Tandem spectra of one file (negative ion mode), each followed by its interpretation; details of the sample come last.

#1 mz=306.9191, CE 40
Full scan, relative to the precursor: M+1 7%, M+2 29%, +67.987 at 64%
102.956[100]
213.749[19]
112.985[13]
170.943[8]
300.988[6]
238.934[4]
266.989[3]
Reads as inorganic or metal-containing ion. Retention 10.8 min.

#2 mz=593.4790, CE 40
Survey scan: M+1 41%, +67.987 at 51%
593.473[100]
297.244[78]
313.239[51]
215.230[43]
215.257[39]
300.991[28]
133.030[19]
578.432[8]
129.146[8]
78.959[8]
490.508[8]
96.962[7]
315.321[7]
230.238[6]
Ion formula probably C36H65O6-. Retention 10.8 min.

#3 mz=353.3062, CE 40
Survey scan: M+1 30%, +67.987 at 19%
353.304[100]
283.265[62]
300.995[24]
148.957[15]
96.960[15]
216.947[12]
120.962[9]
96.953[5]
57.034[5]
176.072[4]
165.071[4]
Ion formula probably C22H41O3-. A better scan would help confirm this. Retention 10.9 min.

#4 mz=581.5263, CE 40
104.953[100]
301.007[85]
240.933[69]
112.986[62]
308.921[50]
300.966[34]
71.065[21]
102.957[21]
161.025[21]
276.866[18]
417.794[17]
Reads as inorganic or metal-containing ion. The spectrum may be mixed. Retention 10.9 min.

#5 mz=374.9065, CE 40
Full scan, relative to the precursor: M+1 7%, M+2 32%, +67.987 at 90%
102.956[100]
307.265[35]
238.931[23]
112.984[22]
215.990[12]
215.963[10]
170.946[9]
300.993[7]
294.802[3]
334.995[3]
Reads as inorganic or metal-containing ion. Retention 10.9 min.

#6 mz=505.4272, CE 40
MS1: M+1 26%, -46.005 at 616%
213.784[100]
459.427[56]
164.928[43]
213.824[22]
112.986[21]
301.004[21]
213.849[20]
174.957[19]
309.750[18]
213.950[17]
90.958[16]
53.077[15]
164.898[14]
Composition C32H57O4-; not identified further. This ion alone may not settle the call. Some main peaks are unassigned, so the spectrum may be mixed. Retention 10.9 min.

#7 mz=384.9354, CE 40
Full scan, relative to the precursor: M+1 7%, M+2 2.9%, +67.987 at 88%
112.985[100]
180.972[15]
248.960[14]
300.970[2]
Probably not a sample metabolite as such: salt cluster ion, C6O6F9Na2-. Retention 10.9 min.

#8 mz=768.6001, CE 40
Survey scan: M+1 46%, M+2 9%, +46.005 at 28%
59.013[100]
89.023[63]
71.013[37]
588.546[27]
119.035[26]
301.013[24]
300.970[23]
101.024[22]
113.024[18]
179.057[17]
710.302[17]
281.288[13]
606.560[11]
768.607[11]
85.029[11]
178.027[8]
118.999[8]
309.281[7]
Fragment formulas: 89.023 C3H5O3-, 71.013 C3H3O2-, 59.013 C2H3O2-. Probably HexCer 38:2;O3, C44H83NO9, as [M-H]-. Retention 10.9 min.

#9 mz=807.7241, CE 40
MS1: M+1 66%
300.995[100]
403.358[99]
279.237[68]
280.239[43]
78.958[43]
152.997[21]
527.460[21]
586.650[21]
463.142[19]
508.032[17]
Composition C54H95O4-; not identified further. This ion alone may not settle the call. Some main peaks are unassigned, so the spectrum may be mixed. Retention 10.9 min.

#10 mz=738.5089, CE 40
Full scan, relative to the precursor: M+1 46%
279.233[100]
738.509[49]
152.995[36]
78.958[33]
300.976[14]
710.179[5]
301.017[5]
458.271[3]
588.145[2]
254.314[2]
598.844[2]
Ion formula probably C41H73NO8P-. This spectrum alone may not be enough to confirm it. Retention 10.9 min.

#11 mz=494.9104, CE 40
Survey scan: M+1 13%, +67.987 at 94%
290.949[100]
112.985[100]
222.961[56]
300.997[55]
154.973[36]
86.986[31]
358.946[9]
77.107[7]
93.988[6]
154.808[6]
Reads as inorganic or metal-containing ion. Retention 10.9 min.

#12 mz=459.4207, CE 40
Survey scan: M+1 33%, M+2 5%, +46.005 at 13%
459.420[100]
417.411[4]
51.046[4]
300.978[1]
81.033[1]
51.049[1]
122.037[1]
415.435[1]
Ion C31H55O2-, likely [M-H]- of C31H56O2; structure open. Retention 10.9 min.

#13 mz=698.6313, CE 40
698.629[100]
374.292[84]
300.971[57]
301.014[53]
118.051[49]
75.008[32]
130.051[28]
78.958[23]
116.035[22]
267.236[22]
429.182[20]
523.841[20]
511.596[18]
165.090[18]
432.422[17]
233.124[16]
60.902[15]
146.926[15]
Ion formula probably C42H84NO6-. A better scan would help confirm this. The spectrum may be mixed. Retention 10.9 min.

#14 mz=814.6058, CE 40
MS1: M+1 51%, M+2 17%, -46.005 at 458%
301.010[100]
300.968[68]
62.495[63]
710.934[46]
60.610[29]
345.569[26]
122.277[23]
Ion formula probably C45H84NO11-. This ion alone may not settle the call. Some main peaks are unassigned, so the spectrum may be mixed. Retention 10.9 min.

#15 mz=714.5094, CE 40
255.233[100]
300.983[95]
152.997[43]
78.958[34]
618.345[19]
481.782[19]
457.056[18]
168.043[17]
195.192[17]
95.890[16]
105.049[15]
Fragments: 168.043 C4H11NO4P-, 78.958 O3P-. Ion formula probably C39H73NO8P-. The spectrum may be mixed. Retention 10.9 min.

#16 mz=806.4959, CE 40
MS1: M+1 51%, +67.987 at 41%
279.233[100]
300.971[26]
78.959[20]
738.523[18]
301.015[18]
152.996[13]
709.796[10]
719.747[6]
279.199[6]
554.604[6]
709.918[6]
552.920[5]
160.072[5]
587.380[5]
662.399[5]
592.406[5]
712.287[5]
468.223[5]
[M-H+HCOONa]- of C41H74NO8P; a weak lead is CCCC=CCC=CCCCCCCCC(=O)NCCOP(=O)(O)OCC(O)COC(=O)CCCCCCCCCC=CCC=CCCCCC or something close to it. Class: Glycerophospholipids. This ion alone may not settle the call. Retention 10.9 min.

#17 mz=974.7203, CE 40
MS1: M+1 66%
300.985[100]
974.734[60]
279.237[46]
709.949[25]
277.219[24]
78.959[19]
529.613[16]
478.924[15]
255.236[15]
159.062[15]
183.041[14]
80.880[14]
Ion formula probably C57H101NO9P-. Retention 10.9 min.

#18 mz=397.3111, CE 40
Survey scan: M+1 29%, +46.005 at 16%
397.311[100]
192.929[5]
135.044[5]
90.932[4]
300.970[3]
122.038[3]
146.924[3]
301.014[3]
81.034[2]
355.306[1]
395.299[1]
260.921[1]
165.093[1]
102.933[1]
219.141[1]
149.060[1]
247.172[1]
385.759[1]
Composition C27H41O2-; not identified further. A better scan would help confirm this. Retention 10.9 min.

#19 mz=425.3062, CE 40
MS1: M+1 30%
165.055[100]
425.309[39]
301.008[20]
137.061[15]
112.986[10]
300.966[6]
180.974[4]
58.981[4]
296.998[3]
Ion C28H41O3-, likely [M-H]- of C28H42O3; structure open. A better scan would help confirm this. Retention 10.9 min.
Chance of each structure for C28H42O3 [M-H]-: CC(C)=CCCC(C)=CCCC(C)=CCCC1(C)CCc2c(C)c(C)c(O)c(O)c2O1: 8%; CC(C)=CCCC(C)=CCCC(C)=CCCC1(C)CCc2c(CO)c(O)cc(C)c2O1: 6%; CC(C)=CCCC(C)=CCCC(C)=CCCC1(C)CCc2cc(O)c(CO)c(C)c2O1: 5%; CC(C)=CCCC(C)=CCCC(C)=CCCC1(C)CC(O)c2cc(O)c(C)c(C)c2O1: 4%; something else: 77%

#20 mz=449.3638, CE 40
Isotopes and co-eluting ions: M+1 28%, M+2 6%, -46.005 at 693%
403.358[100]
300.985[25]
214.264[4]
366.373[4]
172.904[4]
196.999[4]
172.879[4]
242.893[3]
Ion formula probably C28H49O4-. This ion alone may not settle the call. Retention 11.0 min.

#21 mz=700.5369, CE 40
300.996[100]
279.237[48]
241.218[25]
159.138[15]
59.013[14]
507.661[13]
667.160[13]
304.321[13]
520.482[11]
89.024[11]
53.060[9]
No confident formula. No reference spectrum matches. The spectrum may be mixed. Retention 11.0 min.

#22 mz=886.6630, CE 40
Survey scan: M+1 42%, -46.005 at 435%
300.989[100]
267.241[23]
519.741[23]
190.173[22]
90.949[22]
Ion formula probably C49H92NO12-. This ion alone may not settle the call. Retention 11.0 min.

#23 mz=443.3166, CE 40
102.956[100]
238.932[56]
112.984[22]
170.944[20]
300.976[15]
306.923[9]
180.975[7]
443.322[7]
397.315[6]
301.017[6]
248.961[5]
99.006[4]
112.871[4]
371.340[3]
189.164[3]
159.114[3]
Composition C28H43O4-; not identified further. This ion alone may not settle the call. Some main peaks are unassigned, so the spectrum may be mixed. The spectrum may be mixed. Retention 11.0 min.

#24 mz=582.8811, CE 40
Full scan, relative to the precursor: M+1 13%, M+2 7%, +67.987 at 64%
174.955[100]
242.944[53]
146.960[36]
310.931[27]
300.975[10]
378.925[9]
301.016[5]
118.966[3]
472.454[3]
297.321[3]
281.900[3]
Reads as inorganic or metal-containing ion. Retention 11.0 min.

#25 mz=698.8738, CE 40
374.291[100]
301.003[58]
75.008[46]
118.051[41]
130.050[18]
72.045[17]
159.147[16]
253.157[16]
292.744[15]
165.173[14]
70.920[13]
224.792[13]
No confident formula. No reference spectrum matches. The spectrum may be mixed. Retention 11.0 min.

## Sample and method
Organism or sample type: Triticum aestivum
Instrument: Thermo Q Exactive HF-X Orbitrap
Strain: Zhengmai 7698
Method: negative polarity, C18
Extract: 80% methanol
Material: grain
Sample: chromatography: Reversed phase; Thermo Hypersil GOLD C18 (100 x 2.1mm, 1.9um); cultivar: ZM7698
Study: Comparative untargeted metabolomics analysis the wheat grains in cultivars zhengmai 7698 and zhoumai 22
